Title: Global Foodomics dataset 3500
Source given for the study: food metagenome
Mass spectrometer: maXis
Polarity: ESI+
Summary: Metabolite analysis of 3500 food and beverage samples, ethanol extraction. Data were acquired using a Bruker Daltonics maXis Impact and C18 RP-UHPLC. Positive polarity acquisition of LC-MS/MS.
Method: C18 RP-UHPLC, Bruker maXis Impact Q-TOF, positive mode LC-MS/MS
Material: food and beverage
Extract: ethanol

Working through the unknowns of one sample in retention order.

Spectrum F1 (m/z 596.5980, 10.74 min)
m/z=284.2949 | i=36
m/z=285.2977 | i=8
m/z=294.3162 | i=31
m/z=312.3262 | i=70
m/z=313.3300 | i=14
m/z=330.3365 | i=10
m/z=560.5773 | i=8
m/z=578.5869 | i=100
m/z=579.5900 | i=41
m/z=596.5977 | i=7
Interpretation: Main product ions: 560.5773 C38H74NO+, 312.3262 C20H42NO+, 294.3162 C20H40N+, 284.2949 C18H38NO+. A weak lead: Cer 38:0;O2, C38H77NO3, [M+H]+.

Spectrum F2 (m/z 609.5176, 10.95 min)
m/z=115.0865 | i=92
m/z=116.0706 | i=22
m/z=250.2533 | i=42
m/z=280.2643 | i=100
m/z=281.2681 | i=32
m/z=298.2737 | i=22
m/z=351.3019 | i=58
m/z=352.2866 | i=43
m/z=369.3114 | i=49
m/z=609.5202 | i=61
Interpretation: By mass alone: 116.0706 C5H10NO2+, 115.0865 C5H11N2O+.

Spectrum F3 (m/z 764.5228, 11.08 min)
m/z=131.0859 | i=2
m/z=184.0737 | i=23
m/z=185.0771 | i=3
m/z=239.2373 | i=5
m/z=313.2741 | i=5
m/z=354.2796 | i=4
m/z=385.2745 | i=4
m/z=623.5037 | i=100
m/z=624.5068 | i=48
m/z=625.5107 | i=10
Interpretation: Precursor loses C2H8NO4P to 623.5037. Peaks explained: 313.2741 C19H37O3+, 239.2373 C16H31O+. Ion formula C43H75NO8P+; adduct and structure open.

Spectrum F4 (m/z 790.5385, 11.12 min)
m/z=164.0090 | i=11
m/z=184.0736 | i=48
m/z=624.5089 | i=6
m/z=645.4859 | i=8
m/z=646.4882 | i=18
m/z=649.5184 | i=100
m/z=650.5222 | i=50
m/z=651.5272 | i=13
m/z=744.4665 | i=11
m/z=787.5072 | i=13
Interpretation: Ion formula C45H77NO8P+; adduct and structure open.

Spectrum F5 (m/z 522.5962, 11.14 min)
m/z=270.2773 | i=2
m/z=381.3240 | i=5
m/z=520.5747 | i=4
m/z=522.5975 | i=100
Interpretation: Ion formula C36H76N+; adduct and structure open. A better scan would help confirm this.

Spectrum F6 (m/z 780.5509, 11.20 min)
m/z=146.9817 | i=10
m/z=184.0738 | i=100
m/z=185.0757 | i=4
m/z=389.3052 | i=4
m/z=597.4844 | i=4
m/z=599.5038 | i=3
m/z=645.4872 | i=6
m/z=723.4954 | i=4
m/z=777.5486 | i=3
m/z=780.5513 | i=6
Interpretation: Best ion formula, uncertain: C42H80NNaO8P+. (p = 0.62)

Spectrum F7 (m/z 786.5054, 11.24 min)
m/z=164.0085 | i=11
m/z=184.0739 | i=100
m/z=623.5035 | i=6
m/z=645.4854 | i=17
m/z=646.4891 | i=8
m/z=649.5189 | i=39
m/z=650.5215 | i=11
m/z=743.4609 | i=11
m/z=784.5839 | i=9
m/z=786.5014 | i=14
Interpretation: Fragments: 649.5189 C41H70NaO4+, 164.0085 C2H8NNaO4P+. Best ion formula, uncertain: C43H74NNaO8P+. (p = 0.52)

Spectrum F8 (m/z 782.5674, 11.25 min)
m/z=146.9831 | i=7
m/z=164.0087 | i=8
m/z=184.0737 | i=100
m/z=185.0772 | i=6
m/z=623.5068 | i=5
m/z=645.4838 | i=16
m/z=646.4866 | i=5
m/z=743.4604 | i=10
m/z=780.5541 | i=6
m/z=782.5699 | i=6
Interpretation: Ion formula C42H82NNaO8P+; adduct and structure open. A better scan would help confirm this. (p = 0.93)

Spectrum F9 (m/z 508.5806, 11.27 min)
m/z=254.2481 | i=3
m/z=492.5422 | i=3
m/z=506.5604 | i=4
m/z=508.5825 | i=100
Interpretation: Best ion formula, uncertain: C35H74N+. A better scan would help confirm this.

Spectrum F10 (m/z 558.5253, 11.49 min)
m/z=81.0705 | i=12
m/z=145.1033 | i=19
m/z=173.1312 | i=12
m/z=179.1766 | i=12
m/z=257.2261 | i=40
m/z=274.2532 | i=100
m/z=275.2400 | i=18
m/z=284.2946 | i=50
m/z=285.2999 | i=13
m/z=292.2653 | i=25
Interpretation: Best ion formula, uncertain: C37H68NO2+.

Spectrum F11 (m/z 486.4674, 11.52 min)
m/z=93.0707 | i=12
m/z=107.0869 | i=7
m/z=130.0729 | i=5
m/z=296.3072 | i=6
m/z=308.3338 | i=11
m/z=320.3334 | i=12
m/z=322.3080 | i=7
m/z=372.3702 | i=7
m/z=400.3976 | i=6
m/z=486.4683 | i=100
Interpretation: Best ion formula, uncertain: C33H60NO+. (p = 0.80).
Possible structures for C33H59NO [M+H]+ (probability): CC(CCCCCCCN)CCCC(C)C1CCC2C3CC=C4CC(O)CCC4(C)C3CCC12C: 0.10; CC(C)CCCC(C)C1CCC2C3CC=C4CC(O)(CCCCCCN)CCC4(C)C3CCC12C: 0.10; CC(C)CCCC(C)C1CCC2C3CCC4CC(OCN5CCCCC5)CCC4(C)C3CCC12C: 0.10; CC(C)CCCC(C)C1CCC2C3CCC4=CC(NCCCCCCO)CCC4(C)C3CCC12C: 0.10; CCCCNCCOC1CCC2(C)C(=CCC3C2CCC2(C)C(C(C)CCCC(C)C)CCC32)C1: 0.09; not listed: 0.51

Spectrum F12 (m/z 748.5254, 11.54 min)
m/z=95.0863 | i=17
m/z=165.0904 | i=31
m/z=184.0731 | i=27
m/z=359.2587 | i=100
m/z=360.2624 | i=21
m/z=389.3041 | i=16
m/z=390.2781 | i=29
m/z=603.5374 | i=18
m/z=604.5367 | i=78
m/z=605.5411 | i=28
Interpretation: Main product ions: 603.5374 C39H71O4+, 390.2781 C20H41NO4P+, 359.2587 C23H35O3+, 95.0863 C7H11+. Best ion formula, uncertain: C43H75NO7P+. (p = 0.76)

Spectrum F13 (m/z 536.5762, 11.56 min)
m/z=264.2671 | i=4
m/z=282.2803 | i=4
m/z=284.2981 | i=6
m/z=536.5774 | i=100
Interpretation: Best ion formula, uncertain: C36H74NO+.

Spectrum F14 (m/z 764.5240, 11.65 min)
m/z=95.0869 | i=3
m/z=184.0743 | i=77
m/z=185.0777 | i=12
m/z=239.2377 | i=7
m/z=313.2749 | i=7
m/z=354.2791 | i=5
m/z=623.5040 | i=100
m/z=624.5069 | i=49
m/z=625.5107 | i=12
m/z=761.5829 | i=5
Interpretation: Ion formula C43H75NO8P+; adduct and structure open. (p = 0.99)

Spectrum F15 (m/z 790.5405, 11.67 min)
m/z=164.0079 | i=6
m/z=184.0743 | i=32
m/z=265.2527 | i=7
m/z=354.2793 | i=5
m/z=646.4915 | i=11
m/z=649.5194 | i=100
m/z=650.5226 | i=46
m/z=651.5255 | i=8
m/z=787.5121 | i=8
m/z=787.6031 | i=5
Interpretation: Ion formula C45H77NO8P+; adduct and structure open.

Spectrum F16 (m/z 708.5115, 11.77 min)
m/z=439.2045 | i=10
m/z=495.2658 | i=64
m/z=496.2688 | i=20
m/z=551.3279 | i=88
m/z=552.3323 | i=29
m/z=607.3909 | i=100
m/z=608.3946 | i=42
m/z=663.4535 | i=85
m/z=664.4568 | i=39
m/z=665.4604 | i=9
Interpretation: Precursor loses C2H7N to 663.4535. Candidate ion formulas, none certain: C46H66N3O3+ (score 0.15, explains 65%).

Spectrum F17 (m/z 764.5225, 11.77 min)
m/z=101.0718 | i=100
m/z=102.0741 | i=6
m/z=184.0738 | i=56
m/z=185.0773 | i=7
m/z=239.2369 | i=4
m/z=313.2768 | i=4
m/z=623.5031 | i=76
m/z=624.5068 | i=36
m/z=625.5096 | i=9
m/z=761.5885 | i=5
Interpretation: Precursor loses C2H8NO4P to 623.5031. Ion formula C43H75NO8P+; adduct and structure open.

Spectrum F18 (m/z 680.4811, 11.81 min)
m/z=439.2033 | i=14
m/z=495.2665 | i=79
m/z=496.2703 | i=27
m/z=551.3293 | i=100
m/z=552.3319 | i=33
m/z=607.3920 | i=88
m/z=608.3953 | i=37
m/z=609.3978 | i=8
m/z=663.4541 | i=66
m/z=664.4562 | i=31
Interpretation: Assigned ions: 663.4541 C42H64O4P+, 607.3920 C38H56O4P+, 551.3293 C34H48O4P+, 495.2665 C30H40O4P+, 439.2033 C26H32O4P+. [M+NH4]+ of C42H63O4P; best candidate, uncertain: Tris(2,4-di-tert-butylphenyl)phosphate, CC(C)(C)c1ccc(OP(=O)(Oc2ccc(C(C)(C)C)cc2C(C)(C)C)Oc2ccc(C(C)(C)C)cc2C(C)(C)C)c(C(C)(C)C)c1. Class: Organic phosphoric acids and derivatives. (p = 0.69).
Possible structures for C42H63O4P [M+NH4]+ (probability): Tris(2,4-di-tert-butylphenyl)phosphate, CC(C)(C)c1ccc(OP(=O)(Oc2ccc(C(C)(C)C)cc2C(C)(C)C)Oc2ccc(C(C)(C)C)cc2C(C)(C)C)c(C(C)(C)C)c1: 0.69; tris(3,5-ditert-butylphenyl) phosphate, CC(C)(C)c1cc(OP(=O)(Oc2cc(C(C)(C)C)cc(C(C)(C)C)c2)Oc2cc(C(C)(C)C)cc(C(C)(C)C)c2)cc(C(C)(C)C)c1: 0.04; not listed: 0.27

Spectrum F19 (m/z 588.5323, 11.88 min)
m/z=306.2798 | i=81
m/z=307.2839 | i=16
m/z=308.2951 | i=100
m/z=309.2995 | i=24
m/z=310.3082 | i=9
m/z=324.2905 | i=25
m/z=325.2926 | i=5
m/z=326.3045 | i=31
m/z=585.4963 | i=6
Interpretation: Likely formula C38H69NO3 ([M+H]+, ion C38H70NO3+). (p = 0.84).
Possible structures for C38H69NO3 [M+H]+ (probability): CCCCCC=CCC=CCCCCCCCC(=O)NCCOC(=O)CCCCCCCC=CCCCCCCCC (in silico): 0.14; not listed: 0.86

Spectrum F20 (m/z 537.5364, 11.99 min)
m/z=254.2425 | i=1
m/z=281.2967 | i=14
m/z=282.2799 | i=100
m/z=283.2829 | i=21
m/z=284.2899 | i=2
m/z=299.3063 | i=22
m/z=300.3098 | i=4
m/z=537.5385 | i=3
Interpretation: [M+H]+ of C34H68N2O2; a weak lead is N-[2-(hexadecanoylamino)ethyl]hexadecanamide, CCCCCCCCCCCCCCCC(=O)NCCNC(=O)CCCCCCCCCCCCCCC or something close to it. (p = 0.68).
Possible structures for C34H68N2O2 [M+H]+ (probability): N-[2-(hexadecanoylamino)ethyl]hexadecanamide, CCCCCCCCCCCCCCCC(=O)NCCNC(=O)CCCCCCCCCCCCCCC: 0.68; not listed: 0.32

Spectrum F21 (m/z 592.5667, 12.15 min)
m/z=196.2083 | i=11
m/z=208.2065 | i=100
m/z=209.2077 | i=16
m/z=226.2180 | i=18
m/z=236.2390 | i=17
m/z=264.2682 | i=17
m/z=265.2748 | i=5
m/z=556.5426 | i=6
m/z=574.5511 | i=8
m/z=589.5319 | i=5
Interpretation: A weak lead: Cer 38:2;O2, C38H73NO3, [M+H]+. A better scan would help confirm this. (p = 0.65)

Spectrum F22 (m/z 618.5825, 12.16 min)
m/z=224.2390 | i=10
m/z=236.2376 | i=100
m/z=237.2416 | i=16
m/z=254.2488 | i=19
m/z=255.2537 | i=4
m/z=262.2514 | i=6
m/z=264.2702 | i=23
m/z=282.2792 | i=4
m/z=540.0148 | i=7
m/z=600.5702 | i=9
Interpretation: Candidate ion formulas, none certain: C40H76NO3+ (score 0.94, explains 45%). If right, neutral C40H75NO3, [M+H]+.

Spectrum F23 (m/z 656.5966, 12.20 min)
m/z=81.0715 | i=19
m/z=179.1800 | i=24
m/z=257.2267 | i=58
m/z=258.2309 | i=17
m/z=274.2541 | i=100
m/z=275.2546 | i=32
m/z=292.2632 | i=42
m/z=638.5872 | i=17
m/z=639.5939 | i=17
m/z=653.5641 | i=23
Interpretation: Precursor loses H2O to 638.5872. Assigned ions: 638.5872 C43H76NO2+, 274.2541 C19H32N+, 257.2267 C19H29+, 179.1800 C13H23+. A weak lead: Cer 43:5;O2, C43H77NO3, [M+H]+. (p = 0.63)

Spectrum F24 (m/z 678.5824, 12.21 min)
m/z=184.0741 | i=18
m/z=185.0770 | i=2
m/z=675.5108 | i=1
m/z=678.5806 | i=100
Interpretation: Best ion formula, uncertain: C38H81NO6P+. A better scan would help confirm this. (p = 0.72)

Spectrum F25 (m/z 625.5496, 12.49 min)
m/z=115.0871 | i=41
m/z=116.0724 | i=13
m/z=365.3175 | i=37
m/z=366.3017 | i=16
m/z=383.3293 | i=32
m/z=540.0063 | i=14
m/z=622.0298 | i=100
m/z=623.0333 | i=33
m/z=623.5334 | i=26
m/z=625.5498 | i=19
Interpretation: Ion formula C37H73N2O5+; adduct and structure open.

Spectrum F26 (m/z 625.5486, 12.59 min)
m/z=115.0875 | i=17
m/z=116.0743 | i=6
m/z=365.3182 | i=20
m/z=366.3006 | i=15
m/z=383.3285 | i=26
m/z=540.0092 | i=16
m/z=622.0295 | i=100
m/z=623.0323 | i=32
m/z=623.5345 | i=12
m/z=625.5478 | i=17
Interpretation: Fragment formulas: 383.3285 C22H43N2O3+, 366.3006 C22H40NO3+, 365.3182 C22H41N2O2+, 115.0875 C5H11N2O+. Ion formula C37H73N2O5+; adduct and structure open. Much of the strong signal is not assigned to this ion.

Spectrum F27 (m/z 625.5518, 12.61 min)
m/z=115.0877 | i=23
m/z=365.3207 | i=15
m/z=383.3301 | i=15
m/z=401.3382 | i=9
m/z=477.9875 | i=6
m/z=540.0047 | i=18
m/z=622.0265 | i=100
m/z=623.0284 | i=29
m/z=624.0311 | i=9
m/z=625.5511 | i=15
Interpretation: Ion formula C37H73N2O5+; adduct and structure open. Much of the strong signal is not assigned to this ion.

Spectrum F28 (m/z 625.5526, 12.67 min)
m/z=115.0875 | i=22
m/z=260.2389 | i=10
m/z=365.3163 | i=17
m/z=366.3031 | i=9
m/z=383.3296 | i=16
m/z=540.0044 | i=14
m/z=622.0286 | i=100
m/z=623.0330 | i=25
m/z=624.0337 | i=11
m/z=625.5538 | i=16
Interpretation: Ion formula C37H73N2O5+; adduct and structure open. Much of the strong signal is not assigned to this ion.

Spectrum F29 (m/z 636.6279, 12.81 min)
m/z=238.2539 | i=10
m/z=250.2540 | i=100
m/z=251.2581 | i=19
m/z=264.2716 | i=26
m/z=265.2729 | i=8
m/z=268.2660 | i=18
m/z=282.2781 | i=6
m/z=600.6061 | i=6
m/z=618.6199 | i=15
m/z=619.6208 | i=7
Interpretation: Precursor loses H2O to 618.6199. A weak lead: Cer 41:1;O2, C41H81NO3, [M+H]+. A better scan would help confirm this. (p = 0.64)

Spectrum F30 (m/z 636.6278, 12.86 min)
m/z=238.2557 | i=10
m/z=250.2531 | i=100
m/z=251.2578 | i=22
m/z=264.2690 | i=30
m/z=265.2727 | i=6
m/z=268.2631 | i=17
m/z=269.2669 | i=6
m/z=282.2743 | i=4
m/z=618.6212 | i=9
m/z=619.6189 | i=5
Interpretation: Likely formula C41H81NO3 ([M+H]+, ion C41H82NO3+). A better scan would help confirm this. (p = 0.92)
